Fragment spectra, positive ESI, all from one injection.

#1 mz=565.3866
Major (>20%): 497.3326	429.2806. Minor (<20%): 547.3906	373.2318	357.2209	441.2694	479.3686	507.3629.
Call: Tentative composition C36H53O5+. A better scan would help confirm this. Much of the strong signal is not assigned to this ion. Eluted at 8.0 min.

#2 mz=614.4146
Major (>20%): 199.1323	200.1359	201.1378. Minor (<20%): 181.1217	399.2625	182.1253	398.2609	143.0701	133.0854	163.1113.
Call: Tentative composition C33H58NO9+. What was isolated is the M+2 isotope of that ion. (p = 0.52). Eluted at 8.0 min.

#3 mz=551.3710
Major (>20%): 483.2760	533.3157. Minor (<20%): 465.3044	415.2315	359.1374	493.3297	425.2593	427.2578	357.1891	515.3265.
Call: Tentative composition C35H51O5+. A better scan would help confirm this. Much of the strong signal is not assigned to this ion. Eluted at 7.7 min.

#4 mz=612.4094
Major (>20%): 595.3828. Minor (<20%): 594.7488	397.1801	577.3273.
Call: Likely formula C33H54O9 ([M+NH4]+, ion C33H58NO9+). Class: Macrolides and analogues. A better scan would help confirm this. (p = 0.87). Eluted at 8.0 min.
Ranked candidates for C33H54O9 [M+NH4]+: CCC1CC2CCC(O2)C(C)C(=O)OC(CC)CC2CCC(O2)C(C)C(=O)OC(CC)CC2CCC(O2)C(C)C(=O)O1 (in silico): 0.13; something else: 0.87
Annotated peaks: 595.3828 C33H55O9+

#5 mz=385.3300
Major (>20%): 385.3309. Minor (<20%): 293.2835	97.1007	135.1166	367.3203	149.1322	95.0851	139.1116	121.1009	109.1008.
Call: Tentatively the lipid MG 20:1 (C23H44O4, [M+H]+). (p = 0.59). Eluted at 7.6 min.
Annotated peaks: 385.3309 C23H45O4+ (precursor); 367.3203 C23H43O3+; 293.2835 C20H37O+; 149.1322 C11H17+; 139.1116 C9H15O+; 135.1166 C10H15+; 121.1009 C9H13+; 109.1008 C8H13+; 97.1007 C7H13+; 95.0851 C7H11+

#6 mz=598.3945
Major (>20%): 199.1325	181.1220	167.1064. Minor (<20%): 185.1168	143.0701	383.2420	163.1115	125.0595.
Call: Likely ADC toxin 1, CCC1CC2CCC(O2)C(C)C(=O)OC(CC)CC2CCC(O2)C(C)C(=O)OC(C)CC2CCC(O2)C(C)C(=O)O1 (C32H52O9, [M+NH4]+). Class: Macrolides and analogues. (p = 0.78). Eluted at 7.4 min.
Ranked candidates for C32H52O9 [M+NH4]+: ADC toxin 1, CCC1CC2CCC(O2)C(C)C(=O)OC(CC)CC2CCC(O2)C(C)C(=O)OC(C)CC2CCC(O2)C(C)C(=O)O1: 0.78; something else: 0.22
Annotated peaks: 383.2420 C21H35O6+; 199.1325 C11H19O3+; 185.1168 C10H17O3+; 181.1220 C11H17O2+; 167.1064 C10H15O2+; 163.1115 C11H15O+; 143.0701 C7H11O3+; 125.0595 C7H9O2+

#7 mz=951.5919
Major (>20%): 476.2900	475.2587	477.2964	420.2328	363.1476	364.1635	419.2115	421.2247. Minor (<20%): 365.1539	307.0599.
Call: Tentative composition C56H87O8P2+. What was isolated is the M+2 isotope of that ion. (p = 0.51). Eluted at 7.0 min.

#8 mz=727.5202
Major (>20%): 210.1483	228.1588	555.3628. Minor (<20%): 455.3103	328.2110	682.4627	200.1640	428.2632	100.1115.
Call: Tentative composition C38H71N4O9+. (p = 0.59). Eluted at 7.1 min.
Annotated peaks: 682.4627 C36H64N3O9+; 555.3628 C29H51N2O8+; 455.3103 C24H43N2O6+; 428.2632 C22H38NO7+; 328.2110 C17H30NO5+; 228.1588 C12H22NO3+; 210.1483 C12H20NO2+; 200.1640 C11H22NO2+; 100.1115 C6H14N+

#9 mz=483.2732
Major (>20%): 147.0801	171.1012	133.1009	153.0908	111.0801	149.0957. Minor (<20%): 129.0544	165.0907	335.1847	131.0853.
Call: Tentative composition C29H39O6+. (p = 0.56). Eluted at 7.1 min.
Ranked candidates for C29H38O6 [M+H]+: C=CCC1OC(c2ccc(CCC)cc2)OC2C(C(O)CO)OC(c3ccc(CCC)cc3)OC12: 0.11; something else: 0.89
Annotated peaks: 335.1847 C19H27O5+; 171.1012 C9H15O3+; 165.0907 C10H13O2+; 153.0908 C9H13O2+; 149.0957 C10H13O+; 147.0801 C10H11O+; 133.1009 C10H13+; 131.0853 C10H11+; 129.0544 C6H9O3+; 111.0801 C7H11O+

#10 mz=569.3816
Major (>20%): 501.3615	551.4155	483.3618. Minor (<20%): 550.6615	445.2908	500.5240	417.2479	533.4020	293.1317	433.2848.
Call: The ion is C35H53O6+. A better scan would help confirm this. Eluted at 7.5 min.

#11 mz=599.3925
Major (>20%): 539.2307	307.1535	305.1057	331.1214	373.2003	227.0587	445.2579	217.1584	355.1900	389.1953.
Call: Tentative composition C36H55O7+. (p = 0.74). Eluted at 7.3 min.
Annotated peaks: 445.2579 C26H37O6+; 389.1953 C22H29O6+; 373.2003 C22H29O5+; 355.1900 C22H27O4+; 307.1535 C17H23O5+; 217.1584 C15H21O+

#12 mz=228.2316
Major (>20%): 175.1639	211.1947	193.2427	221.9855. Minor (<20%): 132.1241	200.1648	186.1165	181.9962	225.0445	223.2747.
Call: Tentative composition C14H30NO+. A better scan would help confirm this. Much of the strong signal is not assigned to this ion. Eluted at 8.0 min.

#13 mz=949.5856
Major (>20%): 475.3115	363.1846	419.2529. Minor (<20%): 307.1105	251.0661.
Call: Tentative composition C56H87O8P2+. A better scan would help confirm this. (p = 0.74). Eluted at 7.0 min.
Ranked candidates for C28H43O4P [2M+H]+: bis(2,4-ditert-butylphenyl) hydrogen phosphate, CC(C)(C)c1ccc(OP(=O)(O)Oc2ccc(C(C)(C)C)cc2C(C)(C)C)c(C(C)(C)C)c1: 0.29; bis(2,6-ditert-butylphenyl) hydrogen phosphate, CC(C)(C)c1cccc(C(C)(C)C)c1OP(=O)(O)Oc1c(C(C)(C)C)cccc1C(C)(C)C: 0.03; something else: 0.68
Annotated peaks: 363.1846 C17H33O4P2+; 307.1105 C23H15O+

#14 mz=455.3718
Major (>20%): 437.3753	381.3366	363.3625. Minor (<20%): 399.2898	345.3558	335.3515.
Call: Tentative composition C27H51O5+. (p = 0.51). Eluted at 8.2 min.
Annotated peaks: 381.3366 C24H45O3+; 363.3625 C25H47O+

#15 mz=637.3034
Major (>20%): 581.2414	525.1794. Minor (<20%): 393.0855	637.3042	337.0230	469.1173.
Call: Losses from the precursor: C4H8 to 581.2414. Candidate ion formulas, none certain: C29H49O15+ (92% of fragment height); C28H46N4NaO11+ (100% of fragment height). The first would be C29H48O15 as [M+H]+. Assuming C29H49O15+: fragments: 581.2414 C25H41O15+, 525.1794 C21H33O15+, 469.1173 C17H25O15+, 393.0855 C11H21O15+, 337.0230 C7H13O15+. Eluted at 8.0 min.

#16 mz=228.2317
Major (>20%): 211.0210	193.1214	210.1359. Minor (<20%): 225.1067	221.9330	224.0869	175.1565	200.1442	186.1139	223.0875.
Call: Tentative composition C14H30NO+. A better scan would help confirm this. Much of the strong signal is not assigned to this ion. Eluted at 7.4 min.

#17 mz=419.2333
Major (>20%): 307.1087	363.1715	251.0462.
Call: Tentatively CC(C)(C)c1ccc(OP(=O)(O)Oc2ccccc2C(C)(C)C)c(C(C)(C)C)c1 or a related isomer (C24H35O4P, [M+H]+). Class: Organic phosphoric acids and derivatives. (p = 0.50). Eluted at 6.9 min.
Ranked candidates for C24H35O4P [M+H]+: CC(C)(C)c1ccc(OP(=O)(O)Oc2ccccc2C(C)(C)C)c(C(C)(C)C)c1: 0.22; CC(C)(C)c1ccc(OP(=O)(O)Oc2ccc(C(C)(C)C)cc2C(C)(C)C)cc1 (in silico): 0.05; something else: 0.73
Annotated peaks: 363.1715 C20H28O4P+; 307.1087 C16H20O4P+; 251.0462 C12H12O4P+

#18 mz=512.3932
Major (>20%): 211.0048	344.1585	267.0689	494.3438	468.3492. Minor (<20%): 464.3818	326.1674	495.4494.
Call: Tentative composition C29H54NO6+. A better scan would help confirm this. Eluted at 7.9 min.

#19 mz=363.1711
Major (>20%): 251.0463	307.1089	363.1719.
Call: Tentative composition C20H28O4P+. Class: Organic phosphoric acids and derivatives. (p = 0.60). Eluted at 7.0 min.
Ranked candidates for C20H27O4P [M+H]+: bis(4-tert-butylphenyl) hydrogen phosphate, CC(C)(C)c1ccc(OP(=O)(O)Oc2ccc(C(C)(C)C)cc2)cc1: 0.17; dibutyl (4-phenylphenyl) phosphate, CCCCOP(=O)(OCCCC)Oc1ccc(-c2ccccc2)cc1: 0.06; bis(2-tert-butylphenyl) hydrogen phosphate, CC(C)(C)c1ccccc1OP(=O)(O)Oc1ccccc1C(C)(C)C: 0.03; something else: 0.74
Annotated peaks: 363.1719 C20H28O4P+ (precursor); 307.1089 C16H20O4P+; 251.0463 C12H12O4P+

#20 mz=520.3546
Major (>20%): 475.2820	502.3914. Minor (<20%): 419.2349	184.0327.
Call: Tentative composition C30H51NO4P+. A better scan would help confirm this. Eluted at 7.0 min.

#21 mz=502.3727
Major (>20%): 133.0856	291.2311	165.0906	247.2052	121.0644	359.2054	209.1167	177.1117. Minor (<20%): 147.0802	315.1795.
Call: Tentatively CCCCCCCCCc1ccc(OCCOCCOCCOCCOCCOCCO)cc1 or a related isomer (C27H48O7, [M+NH4]+). Class: Benzene and substituted derivatives. (p = 0.52). Eluted at 6.9 min.
Ranked candidates for C27H48O7 [M+NH4]+: CCCCCCCCCc1ccc(OCCOCCOCCOCCOCCOCCO)cc1: 0.37; CCCCCCC(C)(C)c1ccc(OCCOCCOCCOCCOCCOCCO)cc1: 0.29; CCC(C)CCC(CC)c1ccc(OCCOCCOCCOCCOCCOCCO)cc1: 0.04; something else: 0.30
Annotated peaks: 359.2054 C18H31O7+; 315.1795 C16H27O6+; 247.2052 C17H27O+; 209.1167 C12H17O3+; 165.0906 C10H13O2+; 147.0802 C10H11O+; 121.0644 C8H9O+

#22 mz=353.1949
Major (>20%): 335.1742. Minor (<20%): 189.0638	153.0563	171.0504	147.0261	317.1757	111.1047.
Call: The ion is C19H29O6+. A better scan would help confirm this. Much of the strong signal is not assigned to this ion. Eluted at 7.4 min.

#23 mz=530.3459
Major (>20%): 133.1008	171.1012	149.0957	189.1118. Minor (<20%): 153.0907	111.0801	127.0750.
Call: Likely formula C31H44O6 ([M+NH4]+, ion C31H48NO6+). Class: Benzene and substituted derivatives. (p = 0.87). Eluted at 7.8 min.
Annotated peaks: 189.1118 C9H17O4+; 171.1012 C9H15O3+; 153.0907 C9H13O2+; 149.0957 C10H13O+; 133.1008 C10H13+; 127.0750 C7H11O2+; 111.0801 C7H11O+

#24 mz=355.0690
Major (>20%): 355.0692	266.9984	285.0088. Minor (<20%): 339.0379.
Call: Likely siloxane background ion. (p = 0.95). Eluted at 8.0 min.

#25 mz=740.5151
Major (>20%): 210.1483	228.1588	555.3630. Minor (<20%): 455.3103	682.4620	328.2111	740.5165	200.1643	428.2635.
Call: Tentative composition C38H70N5O9+. Another ion of the same compound would help confirm this. (p = 0.76). Eluted at 7.1 min.
Annotated peaks: 740.5165 C38H70N5O9+ (precursor); 682.4620 C36H64N3O9+; 555.3630 C29H51N2O8+; 455.3103 C24H43N2O6+; 428.2635 C22H38NO7+; 228.1588 C12H22NO3+; 210.1483 C12H20NO2+; 200.1643 C11H22NO2+

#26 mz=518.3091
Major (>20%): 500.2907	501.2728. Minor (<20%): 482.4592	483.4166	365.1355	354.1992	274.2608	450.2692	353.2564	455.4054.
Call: Tentative composition C29H44NO7+. Another ion of the same compound would help confirm this. Much of the strong signal is not assigned to this ion. Eluted at 7.2 min.

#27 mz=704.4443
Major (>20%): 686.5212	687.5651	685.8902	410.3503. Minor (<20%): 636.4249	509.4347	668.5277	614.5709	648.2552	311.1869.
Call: The ion is C36H63N3NaO9+. Another ion of the same compound would help confirm this. Eluted at 7.1 min.

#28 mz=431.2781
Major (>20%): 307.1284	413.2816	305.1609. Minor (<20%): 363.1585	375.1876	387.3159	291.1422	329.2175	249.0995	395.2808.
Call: The ion is C26H39O5+. A better scan would help confirm this. Much of the strong signal is not assigned to this ion. Eluted at 7.3 min.

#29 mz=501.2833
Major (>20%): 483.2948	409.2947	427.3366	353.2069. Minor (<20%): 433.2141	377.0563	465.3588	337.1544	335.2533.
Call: Tentative composition C29H41O7+. A better scan would help confirm this. Much of the strong signal is not assigned to this ion. Eluted at 7.3 min.

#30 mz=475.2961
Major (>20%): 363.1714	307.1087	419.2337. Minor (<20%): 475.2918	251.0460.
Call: [M+H]+ of C28H43O4P; best candidate, uncertain: bis(2,4-ditert-butylphenyl) hydrogen phosphate, CC(C)(C)c1ccc(OP(=O)(O)Oc2ccc(C(C)(C)C)cc2C(C)(C)C)c(C(C)(C)C)c1. Class: Organic phosphoric acids and derivatives. (p = 0.59). Eluted at 7.2 min.
Ranked candidates for C28H43O4P [M+H]+: bis(2,4-ditert-butylphenyl) hydrogen phosphate, CC(C)(C)c1ccc(OP(=O)(O)Oc2ccc(C(C)(C)C)cc2C(C)(C)C)c(C(C)(C)C)c1: 0.59; something else: 0.41
Annotated peaks: 475.2918 C28H44O4P+ (precursor); 419.2337 C24H36O4P+; 363.1714 C20H28O4P+; 307.1087 C16H20O4P+; 251.0460 C12H12O4P+

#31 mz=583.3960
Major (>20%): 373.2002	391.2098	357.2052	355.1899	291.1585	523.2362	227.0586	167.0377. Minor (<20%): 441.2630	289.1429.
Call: Candidate ion formulas, none certain: C36H55O6+ (84% of fragment height). Eluted at 7.6 min.

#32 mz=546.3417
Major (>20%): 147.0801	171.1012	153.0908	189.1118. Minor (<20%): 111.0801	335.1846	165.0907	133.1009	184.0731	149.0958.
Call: Tentative composition C31H48NO7+. (p = 0.57). Eluted at 7.2 min.
Annotated peaks: 335.1846 C19H27O5+; 189.1118 C9H17O4+; 171.1012 C9H15O3+; 165.0907 C10H13O2+; 153.0908 C9H13O2+; 149.0958 C10H13O+; 147.0801 C10H11O+; 133.1009 C10H13+; 111.0801 C7H11O+

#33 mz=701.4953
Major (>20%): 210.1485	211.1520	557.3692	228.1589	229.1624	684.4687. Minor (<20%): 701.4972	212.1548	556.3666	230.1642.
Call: Likely Enniatin A, CCC(C)C1C(=O)OC(C(C)C)C(=O)N(C)C(C(C)CC)C(=O)OC(C(C)C)C(=O)N(C)C(C(C)CC)C(=O)OC(C(C)C)C(=O)N1C or a close isomer (C36H63N3O9, [M+NH4]+). Class: Peptidomimetics. What was isolated is the M+2 isotope of that ion. (p = 0.79). Eluted at 7.1 min.

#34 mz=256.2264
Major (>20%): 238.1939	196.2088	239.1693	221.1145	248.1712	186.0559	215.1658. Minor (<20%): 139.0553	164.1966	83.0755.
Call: Tentative composition C15H30NO2+. Much of the strong signal is not assigned to this ion. Eluted at 7.5 min.

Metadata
Source given for the study: soil microbial community
Mass spectrometer: LTQ Orbitrap Velos Pro
Preparation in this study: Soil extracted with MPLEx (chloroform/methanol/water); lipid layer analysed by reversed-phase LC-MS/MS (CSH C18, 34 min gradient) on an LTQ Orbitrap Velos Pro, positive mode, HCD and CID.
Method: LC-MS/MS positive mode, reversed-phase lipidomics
Material: arid grassland soil
Time: 180 min after wet-up
Treatment: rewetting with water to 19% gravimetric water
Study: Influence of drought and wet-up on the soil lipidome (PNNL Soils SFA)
Tags: soil lipidomics, drought, wet-up
